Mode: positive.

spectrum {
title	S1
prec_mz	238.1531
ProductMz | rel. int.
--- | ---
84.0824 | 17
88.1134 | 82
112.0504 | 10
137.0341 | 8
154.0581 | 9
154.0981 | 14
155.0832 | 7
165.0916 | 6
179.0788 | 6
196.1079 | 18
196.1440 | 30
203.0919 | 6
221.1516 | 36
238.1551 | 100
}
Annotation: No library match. No confident formula. Mass differences fit C2H2O to 196.1440, C3H6 to 196.1079. RT 873 s.

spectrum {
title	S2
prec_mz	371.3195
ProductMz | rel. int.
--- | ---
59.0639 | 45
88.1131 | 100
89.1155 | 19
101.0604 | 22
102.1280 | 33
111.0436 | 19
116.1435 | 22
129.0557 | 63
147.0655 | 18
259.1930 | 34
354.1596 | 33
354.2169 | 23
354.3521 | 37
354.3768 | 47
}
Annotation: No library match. No confident formula. By mass alone: 129.0557 C6H9O3+, 116.1435 C7H18N+, 102.1280 C6H16N+, 101.0604 C5H9O2+, 88.1131 C5H14N+. RT 703 s.

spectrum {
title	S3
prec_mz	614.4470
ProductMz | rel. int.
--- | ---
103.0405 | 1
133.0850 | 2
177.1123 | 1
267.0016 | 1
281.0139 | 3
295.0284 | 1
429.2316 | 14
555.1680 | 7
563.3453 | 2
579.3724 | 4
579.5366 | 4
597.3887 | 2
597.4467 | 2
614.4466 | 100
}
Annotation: Tentative composition C30H64NO11+. This spectrum alone may not be enough to confirm it. RT 842 s.

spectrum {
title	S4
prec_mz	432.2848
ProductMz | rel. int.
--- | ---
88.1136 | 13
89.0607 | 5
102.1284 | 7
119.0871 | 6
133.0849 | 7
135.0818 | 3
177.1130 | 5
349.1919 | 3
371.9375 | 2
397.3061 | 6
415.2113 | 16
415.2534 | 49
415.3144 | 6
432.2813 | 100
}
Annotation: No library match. No confident formula. By mass alone: 102.1284 C6H16N+, 89.0607 C4H9O2+. RT 975 s.

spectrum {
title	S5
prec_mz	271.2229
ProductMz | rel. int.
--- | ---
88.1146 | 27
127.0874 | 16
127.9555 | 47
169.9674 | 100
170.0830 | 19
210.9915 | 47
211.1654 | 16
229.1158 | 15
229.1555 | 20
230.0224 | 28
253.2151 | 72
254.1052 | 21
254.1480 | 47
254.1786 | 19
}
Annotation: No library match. No confident formula. RT 1018 s.

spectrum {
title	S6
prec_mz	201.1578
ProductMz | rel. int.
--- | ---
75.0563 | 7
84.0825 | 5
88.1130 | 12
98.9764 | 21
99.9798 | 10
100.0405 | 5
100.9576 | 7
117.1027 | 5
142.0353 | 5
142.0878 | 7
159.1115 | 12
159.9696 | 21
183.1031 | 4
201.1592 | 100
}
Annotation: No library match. No confident formula. Mass differences fit C3H6 to 159.1115. By mass alone: 88.1130 C5H14N+. RT 728 s.

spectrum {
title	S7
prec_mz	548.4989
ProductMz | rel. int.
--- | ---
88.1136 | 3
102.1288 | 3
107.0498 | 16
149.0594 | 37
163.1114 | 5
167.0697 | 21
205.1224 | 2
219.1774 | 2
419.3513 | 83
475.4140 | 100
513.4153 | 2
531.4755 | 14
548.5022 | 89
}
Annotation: Likely Irganox 1076, CCCCCCCCCCCCCCCCCCOC(=O)CCc1cc(C(C)(C)C)c(O)c(C(C)(C)C)c1 or a close isomer (C35H62O3, [M+NH4]+). Class: Fatty Acyls. RT 1046 s.
Peaks: 107.0498: C7H7O+ | 149.0594: C9H9O2+ | 163.1114: C11H15O+ | 167.0697: C9H11O3+ | 419.3513: C27H47O3+ | 475.4140: C31H55O3+ (loss of C4H11N) | 531.4755: C35H63O3+ (loss of NH3) | 548.5022: C35H66NO3+ precursor
Possible structures for C35H62O3 [M+NH4]+ (probability): Irganox 1076, CCCCCCCCCCCCCCCCCCOC(=O)CCc1cc(C(C)(C)C)c(O)c(C(C)(C)C)c1 39% | octadecyl 3-(2,3-ditert-butyl-4-hydroxyphenyl)propanoate, CCCCCCCCCCCCCCCCCCOC(=O)CCc1ccc(O)c(C(C)(C)C)c1C(C)(C)C 3% | none of these 58%

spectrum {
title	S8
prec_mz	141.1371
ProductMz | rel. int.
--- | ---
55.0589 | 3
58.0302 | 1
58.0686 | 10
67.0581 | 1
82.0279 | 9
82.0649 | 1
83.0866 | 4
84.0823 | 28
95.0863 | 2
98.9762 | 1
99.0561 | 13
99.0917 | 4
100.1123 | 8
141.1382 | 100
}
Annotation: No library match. No confident formula. By mass alone: 100.1123 C6H14N+, 99.0917 C5H11N2+. RT 991 s.

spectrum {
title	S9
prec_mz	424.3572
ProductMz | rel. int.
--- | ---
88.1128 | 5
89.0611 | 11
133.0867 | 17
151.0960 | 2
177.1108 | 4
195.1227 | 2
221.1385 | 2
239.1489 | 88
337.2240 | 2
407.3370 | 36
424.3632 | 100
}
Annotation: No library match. No confident formula. By mass alone: 133.0867 C6H13O3+, 88.1128 C5H14N+. Commonly read as 133.0867 (polyethylene glycol unit), though other structures fit. RT 1029 s.

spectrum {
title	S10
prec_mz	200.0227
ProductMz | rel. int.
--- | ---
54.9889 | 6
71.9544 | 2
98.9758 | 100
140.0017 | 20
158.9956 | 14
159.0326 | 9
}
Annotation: Probably not a sample metabolite as such: calcium adduct ion, CaC6H10NO4+. RT 678 s.

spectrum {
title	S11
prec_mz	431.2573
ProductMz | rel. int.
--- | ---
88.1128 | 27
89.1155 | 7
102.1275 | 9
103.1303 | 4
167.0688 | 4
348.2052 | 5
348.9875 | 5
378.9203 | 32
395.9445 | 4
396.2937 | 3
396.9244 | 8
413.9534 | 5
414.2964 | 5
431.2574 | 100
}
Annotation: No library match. No confident formula. By mass alone: 102.1275 C6H16N+, 88.1128 C5H14N+. RT 1011 s.

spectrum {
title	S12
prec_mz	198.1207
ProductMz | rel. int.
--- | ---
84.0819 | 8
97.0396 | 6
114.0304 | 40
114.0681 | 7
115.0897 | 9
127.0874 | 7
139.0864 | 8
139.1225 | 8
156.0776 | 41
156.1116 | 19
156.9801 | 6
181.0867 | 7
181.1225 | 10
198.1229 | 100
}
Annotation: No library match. No confident formula. Mass differences fit C2H2O to 156.1116. By mass alone: 84.0819 C5H10N+. Commonly read as 84.0819 (lysine or pipecolate immonium), though other structures fit. RT 1048 s.

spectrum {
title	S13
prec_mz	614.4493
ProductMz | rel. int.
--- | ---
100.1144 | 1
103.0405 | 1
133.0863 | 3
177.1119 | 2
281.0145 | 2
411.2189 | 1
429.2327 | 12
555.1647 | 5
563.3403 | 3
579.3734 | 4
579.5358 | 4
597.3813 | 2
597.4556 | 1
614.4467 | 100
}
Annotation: [M+NH4]+ of C30H60O11; a weak lead is CCCCCCCCCCCCOCCOCCOCCOCCOCCOCCOCCOCCOCC(=O)O or something close to it. RT 982 s.

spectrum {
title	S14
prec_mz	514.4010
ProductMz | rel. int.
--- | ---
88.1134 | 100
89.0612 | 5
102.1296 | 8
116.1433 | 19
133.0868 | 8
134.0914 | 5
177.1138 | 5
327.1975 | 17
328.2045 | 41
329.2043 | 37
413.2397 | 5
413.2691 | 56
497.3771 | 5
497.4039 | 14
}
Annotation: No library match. No confident formula. By mass alone: 133.0868 C6H13O3+, 116.1433 C7H18N+. RT 895 s.

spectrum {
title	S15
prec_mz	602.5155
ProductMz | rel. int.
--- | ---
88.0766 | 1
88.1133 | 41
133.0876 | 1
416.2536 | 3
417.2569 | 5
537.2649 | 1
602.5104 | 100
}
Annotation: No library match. Tentative formulas, best first: C38H68NO4+ 0.26. By mass alone: 88.1133 C5H14N+. RT 946 s.

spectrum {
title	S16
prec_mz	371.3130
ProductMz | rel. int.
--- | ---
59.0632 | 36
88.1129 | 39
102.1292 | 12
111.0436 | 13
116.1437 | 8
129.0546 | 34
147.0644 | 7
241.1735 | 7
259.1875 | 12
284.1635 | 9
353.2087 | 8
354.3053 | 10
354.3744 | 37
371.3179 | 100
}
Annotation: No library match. No confident formula. By mass alone: 116.1437 C7H18N+, 88.1129 C5H14N+. RT 857 s.

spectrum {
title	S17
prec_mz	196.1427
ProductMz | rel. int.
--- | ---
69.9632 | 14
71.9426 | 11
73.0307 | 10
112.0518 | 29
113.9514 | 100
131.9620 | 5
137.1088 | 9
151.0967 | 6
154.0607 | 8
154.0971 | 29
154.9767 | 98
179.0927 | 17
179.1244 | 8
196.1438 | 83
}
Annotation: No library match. No confident formula. Mass differences fit C3H6 to 154.0971. By mass alone: 154.0971 C7H12N3O+. RT 1096 s.

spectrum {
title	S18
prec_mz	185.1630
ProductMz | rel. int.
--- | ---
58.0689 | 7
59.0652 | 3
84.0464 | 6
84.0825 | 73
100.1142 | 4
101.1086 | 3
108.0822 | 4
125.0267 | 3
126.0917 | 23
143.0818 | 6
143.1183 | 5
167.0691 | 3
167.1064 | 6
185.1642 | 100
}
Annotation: Tentative composition C10H21N2O+. This spectrum alone may not be enough to confirm it. RT 1009 s.

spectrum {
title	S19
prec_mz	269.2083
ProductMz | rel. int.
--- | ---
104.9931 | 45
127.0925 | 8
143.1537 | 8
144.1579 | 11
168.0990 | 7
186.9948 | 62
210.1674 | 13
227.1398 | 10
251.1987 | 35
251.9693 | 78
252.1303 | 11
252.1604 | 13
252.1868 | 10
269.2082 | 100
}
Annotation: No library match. No confident formula. Mass differences fit H2O to 251.1987. RT 876 s.

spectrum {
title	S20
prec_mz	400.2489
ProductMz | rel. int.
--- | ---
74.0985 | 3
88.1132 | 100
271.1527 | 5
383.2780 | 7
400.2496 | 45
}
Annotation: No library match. Tentative formulas, best first: C21H38NO4S+ 0.38. By mass alone: 88.1132 C5H14N+. RT 953 s.

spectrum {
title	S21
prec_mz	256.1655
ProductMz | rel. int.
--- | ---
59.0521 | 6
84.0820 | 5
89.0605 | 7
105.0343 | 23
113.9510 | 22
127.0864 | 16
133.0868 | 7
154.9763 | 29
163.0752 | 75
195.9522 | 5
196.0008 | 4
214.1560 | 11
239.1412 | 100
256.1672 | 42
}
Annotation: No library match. No confident formula. Mass differences fit C2H2O to 214.1560. By mass alone: 133.0868 C6H13O3+, 89.0605 C4H9O2+. RT 830 s.

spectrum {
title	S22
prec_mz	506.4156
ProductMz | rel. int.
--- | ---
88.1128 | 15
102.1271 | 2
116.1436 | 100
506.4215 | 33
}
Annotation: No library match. No confident formula. By mass alone: 116.1436 C7H18N+, 88.1128 C5H14N+. RT 724 s.

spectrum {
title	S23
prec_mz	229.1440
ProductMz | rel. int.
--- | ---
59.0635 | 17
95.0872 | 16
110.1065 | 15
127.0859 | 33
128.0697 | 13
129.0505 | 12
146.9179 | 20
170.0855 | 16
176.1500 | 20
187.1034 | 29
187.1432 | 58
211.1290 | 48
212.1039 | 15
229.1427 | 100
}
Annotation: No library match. No confident formula. RT 1099 s.

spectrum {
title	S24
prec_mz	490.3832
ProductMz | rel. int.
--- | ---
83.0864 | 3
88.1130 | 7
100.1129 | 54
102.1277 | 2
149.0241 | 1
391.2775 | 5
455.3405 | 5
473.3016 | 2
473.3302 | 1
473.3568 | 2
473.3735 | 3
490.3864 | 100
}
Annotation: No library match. No confident formula. By mass alone: 100.1129 C6H14N+, 88.1130 C5H14N+, 83.0864 C6H11+. RT 927 s.

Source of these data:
Sample origin: Homo sapiens
Sample: clinical group: Sudden Infant Death Syndrome; material: postmortem serum; method: positive mode
Title: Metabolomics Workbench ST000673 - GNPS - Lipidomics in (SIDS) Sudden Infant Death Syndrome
